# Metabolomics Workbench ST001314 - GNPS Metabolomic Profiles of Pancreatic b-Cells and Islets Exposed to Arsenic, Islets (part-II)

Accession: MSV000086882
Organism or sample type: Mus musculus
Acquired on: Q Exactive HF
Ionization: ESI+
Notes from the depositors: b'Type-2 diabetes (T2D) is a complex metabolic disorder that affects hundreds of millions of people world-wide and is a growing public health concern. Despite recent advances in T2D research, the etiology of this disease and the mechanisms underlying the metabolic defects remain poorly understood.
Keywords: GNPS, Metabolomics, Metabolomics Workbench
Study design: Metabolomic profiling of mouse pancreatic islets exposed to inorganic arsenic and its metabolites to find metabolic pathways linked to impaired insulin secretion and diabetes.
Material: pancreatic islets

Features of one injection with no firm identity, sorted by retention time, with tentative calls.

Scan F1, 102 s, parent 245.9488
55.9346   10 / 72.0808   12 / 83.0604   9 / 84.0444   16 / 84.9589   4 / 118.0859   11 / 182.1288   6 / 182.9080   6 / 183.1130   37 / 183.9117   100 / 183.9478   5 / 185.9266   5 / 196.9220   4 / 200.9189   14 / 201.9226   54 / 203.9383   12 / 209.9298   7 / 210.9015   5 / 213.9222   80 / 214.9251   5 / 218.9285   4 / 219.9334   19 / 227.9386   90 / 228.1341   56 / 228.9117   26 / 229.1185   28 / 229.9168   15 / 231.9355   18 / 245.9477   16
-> Likely inorganic or metal-containing ion. Estimated probability 0.80.

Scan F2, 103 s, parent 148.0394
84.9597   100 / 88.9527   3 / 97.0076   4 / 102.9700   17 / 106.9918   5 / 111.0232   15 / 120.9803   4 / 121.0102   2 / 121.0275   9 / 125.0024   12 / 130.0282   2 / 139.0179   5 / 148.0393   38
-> Reads as calcium adduct ion (CaC2H10N3O2+). Estimated probability 0.51.

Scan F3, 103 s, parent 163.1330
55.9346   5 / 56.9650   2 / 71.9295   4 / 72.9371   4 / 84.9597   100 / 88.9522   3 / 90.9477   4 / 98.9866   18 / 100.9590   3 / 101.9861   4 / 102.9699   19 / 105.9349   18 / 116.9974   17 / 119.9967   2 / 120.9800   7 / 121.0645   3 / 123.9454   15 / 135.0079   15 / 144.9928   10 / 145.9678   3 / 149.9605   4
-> Likely inorganic or metal-containing ion. Estimated probability 0.80.

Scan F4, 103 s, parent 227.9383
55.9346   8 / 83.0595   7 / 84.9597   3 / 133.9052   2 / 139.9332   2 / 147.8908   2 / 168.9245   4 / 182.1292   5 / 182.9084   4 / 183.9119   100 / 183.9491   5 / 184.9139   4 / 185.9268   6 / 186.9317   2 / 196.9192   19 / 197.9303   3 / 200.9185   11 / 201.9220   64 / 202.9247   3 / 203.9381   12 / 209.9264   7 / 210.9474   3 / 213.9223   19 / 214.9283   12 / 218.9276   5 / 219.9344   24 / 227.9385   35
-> Likely inorganic or metal-containing ion. Estimated probability 0.80.

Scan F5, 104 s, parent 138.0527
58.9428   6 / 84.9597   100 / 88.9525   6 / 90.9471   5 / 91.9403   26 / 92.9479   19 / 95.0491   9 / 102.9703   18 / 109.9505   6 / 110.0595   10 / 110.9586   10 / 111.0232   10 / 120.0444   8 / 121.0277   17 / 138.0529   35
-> Tentative composition C5H9NNaO2+. Another ion of the same compound would help confirm this. Some main peaks are unassigned, so the spectrum may be mixed.

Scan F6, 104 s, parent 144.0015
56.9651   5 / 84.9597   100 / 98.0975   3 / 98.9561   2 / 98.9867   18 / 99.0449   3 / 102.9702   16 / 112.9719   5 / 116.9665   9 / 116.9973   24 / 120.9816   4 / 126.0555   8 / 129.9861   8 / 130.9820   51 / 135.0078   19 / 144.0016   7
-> Likely inorganic or metal-containing ion. Estimated probability 0.80.

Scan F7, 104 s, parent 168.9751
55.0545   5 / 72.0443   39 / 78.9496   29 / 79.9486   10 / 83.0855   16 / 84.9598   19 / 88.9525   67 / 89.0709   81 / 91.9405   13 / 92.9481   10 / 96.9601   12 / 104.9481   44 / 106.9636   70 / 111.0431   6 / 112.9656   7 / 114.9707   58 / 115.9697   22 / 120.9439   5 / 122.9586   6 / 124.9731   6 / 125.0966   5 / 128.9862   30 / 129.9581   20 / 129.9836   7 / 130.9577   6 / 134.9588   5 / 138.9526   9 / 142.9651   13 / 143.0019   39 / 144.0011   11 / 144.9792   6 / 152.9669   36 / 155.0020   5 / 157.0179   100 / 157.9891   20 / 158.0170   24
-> Likely inorganic or metal-containing ion. Estimated probability 0.80.

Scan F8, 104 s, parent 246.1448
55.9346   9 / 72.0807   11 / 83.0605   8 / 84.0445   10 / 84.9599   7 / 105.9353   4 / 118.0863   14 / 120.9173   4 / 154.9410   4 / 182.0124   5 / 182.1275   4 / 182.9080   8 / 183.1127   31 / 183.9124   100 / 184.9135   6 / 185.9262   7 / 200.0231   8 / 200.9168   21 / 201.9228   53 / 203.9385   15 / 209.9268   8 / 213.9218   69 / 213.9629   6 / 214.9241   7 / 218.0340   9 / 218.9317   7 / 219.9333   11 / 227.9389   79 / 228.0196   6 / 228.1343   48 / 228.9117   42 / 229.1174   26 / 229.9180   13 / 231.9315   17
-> Tentative composition C10H20N3O4+. Another ion of the same compound would help confirm this. Some main peaks are unassigned, so the spectrum may be mixed.
